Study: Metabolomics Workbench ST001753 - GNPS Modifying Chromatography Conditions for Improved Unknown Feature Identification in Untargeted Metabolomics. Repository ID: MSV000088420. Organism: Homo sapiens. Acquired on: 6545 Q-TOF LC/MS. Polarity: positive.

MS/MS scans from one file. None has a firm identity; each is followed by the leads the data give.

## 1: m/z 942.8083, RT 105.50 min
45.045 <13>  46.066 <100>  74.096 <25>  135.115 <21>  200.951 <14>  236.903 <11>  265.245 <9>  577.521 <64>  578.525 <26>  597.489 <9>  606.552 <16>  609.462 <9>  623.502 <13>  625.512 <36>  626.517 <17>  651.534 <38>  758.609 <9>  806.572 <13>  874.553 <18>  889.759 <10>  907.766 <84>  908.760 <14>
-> By mass alone: 74.096 C4H12N+, 46.066 C2H8N+.

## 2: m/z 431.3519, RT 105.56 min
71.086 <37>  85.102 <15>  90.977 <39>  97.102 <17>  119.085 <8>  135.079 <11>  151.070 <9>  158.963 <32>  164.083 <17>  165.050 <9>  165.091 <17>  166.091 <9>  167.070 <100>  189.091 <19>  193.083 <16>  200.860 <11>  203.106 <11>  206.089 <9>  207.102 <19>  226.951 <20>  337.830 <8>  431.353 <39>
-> Tentative composition C28H47O3+.
Assigned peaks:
- 71.086: C5H11+
- 97.102: C7H13+
- 119.085: C9H11+
- 164.083: C10H12O2+•
- 165.091: C10H13O2+
- 167.070: C9H11O3+
- 189.091: C12H13O2+
- 203.106: C13H15O2+
- 207.102: C12H15O3+
- 431.353: precursor
Ranked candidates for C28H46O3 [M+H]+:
- CC(=CCC1=C(O)C(C)=C(C)C(=O)C1=O)CCCC(C)CCCC(C)CCCC(C)C 28%
- CC1=C(C)C2=C(CCC(C)(CCCC(C)CCCC(C)CCCC(C)C)O2)C(=O)C1=O 16%
- COC1=C(CC=C(C)CCCC(C)CCCC(C)CCCC(C)C)C(=O)C(C)=CC1=O 4%
- something else 52%

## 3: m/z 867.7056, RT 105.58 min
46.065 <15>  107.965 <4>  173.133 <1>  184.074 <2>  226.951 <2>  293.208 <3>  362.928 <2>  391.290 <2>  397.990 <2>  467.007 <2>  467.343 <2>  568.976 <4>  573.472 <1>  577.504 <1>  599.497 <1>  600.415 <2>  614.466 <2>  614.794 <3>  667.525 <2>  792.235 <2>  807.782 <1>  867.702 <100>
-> By mass alone: 173.133 C13H17+, 46.065 C2H8N+.

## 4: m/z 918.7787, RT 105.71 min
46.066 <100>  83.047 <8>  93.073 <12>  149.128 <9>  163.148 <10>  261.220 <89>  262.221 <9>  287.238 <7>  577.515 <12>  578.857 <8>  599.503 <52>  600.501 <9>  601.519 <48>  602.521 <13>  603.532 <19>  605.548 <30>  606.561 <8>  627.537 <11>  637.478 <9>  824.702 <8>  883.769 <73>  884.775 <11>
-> By mass alone: 163.148 C12H19+, 149.128 C6H17N2O2+.

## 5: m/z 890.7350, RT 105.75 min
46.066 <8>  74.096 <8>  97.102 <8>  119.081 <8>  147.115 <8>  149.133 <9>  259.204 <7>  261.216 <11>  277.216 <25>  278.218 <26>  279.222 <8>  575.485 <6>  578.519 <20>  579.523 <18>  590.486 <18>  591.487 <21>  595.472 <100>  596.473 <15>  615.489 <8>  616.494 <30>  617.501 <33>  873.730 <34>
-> By mass alone: 119.081 C4H11N2O2+, 74.096 C4H12N+.

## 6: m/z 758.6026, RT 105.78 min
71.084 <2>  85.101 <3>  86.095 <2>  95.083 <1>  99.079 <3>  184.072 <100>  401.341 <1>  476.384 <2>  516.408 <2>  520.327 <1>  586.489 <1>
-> Tentative composition C43H85NO7P+.
Assigned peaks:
- 184.072: C5H15NO4P+

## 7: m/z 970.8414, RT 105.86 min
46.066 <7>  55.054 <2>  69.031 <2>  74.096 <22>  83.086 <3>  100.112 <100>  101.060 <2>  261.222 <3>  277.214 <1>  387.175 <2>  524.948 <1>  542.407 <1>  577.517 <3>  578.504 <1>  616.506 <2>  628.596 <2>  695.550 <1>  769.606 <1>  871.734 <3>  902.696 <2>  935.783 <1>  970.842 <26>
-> By mass alone: 100.112 C6H14N+, 74.096 C4H12N+.

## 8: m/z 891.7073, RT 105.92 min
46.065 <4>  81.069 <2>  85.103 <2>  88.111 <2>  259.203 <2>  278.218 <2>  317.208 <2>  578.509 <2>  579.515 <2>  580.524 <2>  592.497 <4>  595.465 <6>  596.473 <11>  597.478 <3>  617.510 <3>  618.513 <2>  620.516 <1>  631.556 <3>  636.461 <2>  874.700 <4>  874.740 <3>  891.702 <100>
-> By mass alone: 81.069 C6H9+, 46.065 C2H8N+.

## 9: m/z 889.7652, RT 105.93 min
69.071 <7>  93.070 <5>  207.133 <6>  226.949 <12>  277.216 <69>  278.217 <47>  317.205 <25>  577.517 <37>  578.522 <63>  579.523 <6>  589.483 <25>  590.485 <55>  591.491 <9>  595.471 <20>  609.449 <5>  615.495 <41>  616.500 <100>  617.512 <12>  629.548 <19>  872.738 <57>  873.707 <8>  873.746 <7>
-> Losses from the precursor: NH3 to 872.738. By mass alone: 93.070 C7H9+.

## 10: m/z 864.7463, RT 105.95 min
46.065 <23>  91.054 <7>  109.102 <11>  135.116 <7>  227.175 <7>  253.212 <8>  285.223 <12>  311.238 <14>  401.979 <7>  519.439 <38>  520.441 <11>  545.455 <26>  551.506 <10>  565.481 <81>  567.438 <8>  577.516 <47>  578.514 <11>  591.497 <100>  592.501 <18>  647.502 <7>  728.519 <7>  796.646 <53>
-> By mass alone: 91.054 C7H7+, 46.065 C2H8N+.

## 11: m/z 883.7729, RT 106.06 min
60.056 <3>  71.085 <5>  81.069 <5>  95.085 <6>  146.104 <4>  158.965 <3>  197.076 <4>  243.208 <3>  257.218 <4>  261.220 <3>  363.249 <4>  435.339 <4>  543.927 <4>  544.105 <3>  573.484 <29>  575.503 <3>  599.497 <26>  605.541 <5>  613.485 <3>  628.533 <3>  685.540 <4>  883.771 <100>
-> Likely formula C57H102O6 ([M+H]+, ion C57H103O6+).

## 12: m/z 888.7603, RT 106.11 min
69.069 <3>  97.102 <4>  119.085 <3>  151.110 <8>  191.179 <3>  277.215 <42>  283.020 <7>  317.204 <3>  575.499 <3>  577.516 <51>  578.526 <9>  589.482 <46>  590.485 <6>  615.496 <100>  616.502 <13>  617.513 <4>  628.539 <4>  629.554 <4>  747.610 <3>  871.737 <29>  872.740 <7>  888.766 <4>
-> Likely formula C55H98O7 ([M+NH4]+, ion C55H102NO7+). Likely class: Glycerolipids.
Assigned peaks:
- 97.102: C7H13+
- 277.215: C18H29O2+
- 577.516: C37H69O4+
- 589.482: C37H65O5+
- 615.496: C39H67O5+
- 871.737: C55H99O7+ (NH3 lost)
- 888.766: precursor

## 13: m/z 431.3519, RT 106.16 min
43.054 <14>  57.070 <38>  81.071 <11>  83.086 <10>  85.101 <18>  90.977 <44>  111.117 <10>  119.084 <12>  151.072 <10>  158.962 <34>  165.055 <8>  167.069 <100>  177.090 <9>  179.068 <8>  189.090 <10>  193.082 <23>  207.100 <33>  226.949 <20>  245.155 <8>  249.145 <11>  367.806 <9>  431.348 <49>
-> Tentative composition C28H47O3+.
Assigned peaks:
- 43.054: C3H7+
- 57.070: C4H9+
- 81.071: C6H9+
- 83.086: C6H11+
- 85.101: C6H13+
- 111.117: C8H15+
- 167.069: C9H11O3+
- 177.090: C11H13O2+
- 189.090: C12H13O2+
- 207.100: C12H15O3+
- 431.348: precursor
Ranked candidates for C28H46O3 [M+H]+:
- CC(=CCC1=C(O)C(C)=C(C)C(=O)C1=O)CCCC(C)CCCC(C)CCCC(C)C 28%
- CC1=C(C)C2=C(CCC(C)(CCCC(C)CCCC(C)CCCC(C)C)O2)C(=O)C1=O 16%
- COC1=C(CC=C(C)CCCC(C)CCCC(C)CCCC(C)C)C(=O)C(C)=CC1=O 4%
- something else 52%

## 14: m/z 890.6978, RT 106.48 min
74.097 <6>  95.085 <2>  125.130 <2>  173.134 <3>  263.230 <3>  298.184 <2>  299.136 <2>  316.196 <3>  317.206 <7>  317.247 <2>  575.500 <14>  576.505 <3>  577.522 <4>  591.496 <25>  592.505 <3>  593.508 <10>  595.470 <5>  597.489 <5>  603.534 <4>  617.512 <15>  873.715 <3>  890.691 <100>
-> By mass alone: 95.085 C7H11+, 74.097 C4H12N+.

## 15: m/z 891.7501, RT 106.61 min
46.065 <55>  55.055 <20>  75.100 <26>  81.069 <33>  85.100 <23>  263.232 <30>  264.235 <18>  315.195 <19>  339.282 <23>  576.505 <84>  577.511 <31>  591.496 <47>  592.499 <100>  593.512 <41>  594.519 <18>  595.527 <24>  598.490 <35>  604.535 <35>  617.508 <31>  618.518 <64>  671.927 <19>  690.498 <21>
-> By mass alone: 81.069 C6H9+, 46.065 C2H8N+.

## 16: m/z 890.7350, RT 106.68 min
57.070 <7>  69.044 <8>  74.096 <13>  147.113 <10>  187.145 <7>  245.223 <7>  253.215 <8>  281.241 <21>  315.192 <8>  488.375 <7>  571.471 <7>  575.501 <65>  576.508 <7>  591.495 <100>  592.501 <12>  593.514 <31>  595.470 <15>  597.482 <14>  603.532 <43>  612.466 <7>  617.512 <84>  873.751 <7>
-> By mass alone: 147.113 C6H15N2O2+, 74.096 C4H12N+, 57.070 C4H9+.

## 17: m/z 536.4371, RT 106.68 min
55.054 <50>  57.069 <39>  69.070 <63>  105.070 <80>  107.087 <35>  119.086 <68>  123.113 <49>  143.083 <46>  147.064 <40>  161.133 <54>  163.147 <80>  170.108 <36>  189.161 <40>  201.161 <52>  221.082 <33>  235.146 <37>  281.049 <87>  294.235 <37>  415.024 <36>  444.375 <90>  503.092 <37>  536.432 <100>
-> By mass alone: 163.147 C12H19+, 161.133 C12H17+, 119.086 C9H11+, 105.070 C8H9+, 69.070 C5H9+, 57.069 C4H9+, 55.054 C4H7+.

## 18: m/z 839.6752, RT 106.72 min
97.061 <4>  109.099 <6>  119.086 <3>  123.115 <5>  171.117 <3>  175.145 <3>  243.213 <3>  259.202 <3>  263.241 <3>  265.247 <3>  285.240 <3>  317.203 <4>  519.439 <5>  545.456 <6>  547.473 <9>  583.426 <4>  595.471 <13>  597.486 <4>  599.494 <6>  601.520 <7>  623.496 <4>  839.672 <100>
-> Tentative composition C53H91O7+.

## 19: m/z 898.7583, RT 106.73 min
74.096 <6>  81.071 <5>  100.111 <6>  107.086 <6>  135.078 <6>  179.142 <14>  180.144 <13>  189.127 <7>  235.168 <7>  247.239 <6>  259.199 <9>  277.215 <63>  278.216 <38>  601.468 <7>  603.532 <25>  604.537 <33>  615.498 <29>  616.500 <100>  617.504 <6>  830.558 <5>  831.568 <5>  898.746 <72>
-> By mass alone: 107.086 C8H11+, 100.111 C6H14N+, 74.096 C4H12N+.

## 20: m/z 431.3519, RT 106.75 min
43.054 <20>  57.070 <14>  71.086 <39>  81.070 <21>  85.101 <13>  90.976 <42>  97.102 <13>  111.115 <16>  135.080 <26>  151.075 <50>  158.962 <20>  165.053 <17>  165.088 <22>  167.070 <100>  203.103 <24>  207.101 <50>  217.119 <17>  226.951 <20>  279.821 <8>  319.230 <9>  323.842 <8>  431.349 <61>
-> Tentative composition C28H47O3+.
Assigned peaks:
- 43.054: C3H7+
- 57.070: C4H9+
- 71.086: C5H11+
- 81.070: C6H9+
- 85.101: C6H13+
- 97.102: C7H13+
- 135.080: C9H11O+
- 151.075: C9H11O2+
- 165.053: C9H9O3+
- 167.070: C9H11O3+
- 207.101: C12H15O3+
- 431.349: precursor
Ranked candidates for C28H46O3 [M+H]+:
- CC(=CCC1=C(O)C(C)=C(C)C(=O)C1=O)CCCC(C)CCCC(C)CCCC(C)C 28%
- CC1=C(C)C2=C(CCC(C)(CCCC(C)CCCC(C)CCCC(C)C)O2)C(=O)C1=O 16%
- COC1=C(CC=C(C)CCCC(C)CCCC(C)CCCC(C)C)C(=O)C(C)=CC1=O 4%
- something else 52%

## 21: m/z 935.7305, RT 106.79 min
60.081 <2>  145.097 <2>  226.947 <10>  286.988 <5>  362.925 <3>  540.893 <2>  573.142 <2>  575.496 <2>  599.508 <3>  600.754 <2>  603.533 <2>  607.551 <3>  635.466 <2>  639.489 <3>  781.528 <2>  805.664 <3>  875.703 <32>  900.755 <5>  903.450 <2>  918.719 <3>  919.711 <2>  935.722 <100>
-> By mass alone: 145.097 C6H13N2O2+, 60.081 C3H10N+.

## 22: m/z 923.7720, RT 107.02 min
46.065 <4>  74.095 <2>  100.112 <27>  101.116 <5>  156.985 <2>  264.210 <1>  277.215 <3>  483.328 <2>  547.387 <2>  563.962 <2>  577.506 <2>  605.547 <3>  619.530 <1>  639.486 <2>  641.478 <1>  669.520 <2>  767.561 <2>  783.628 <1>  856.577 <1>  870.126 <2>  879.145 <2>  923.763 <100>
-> By mass alone: 100.112 C6H14N+, 46.065 C2H8N+.
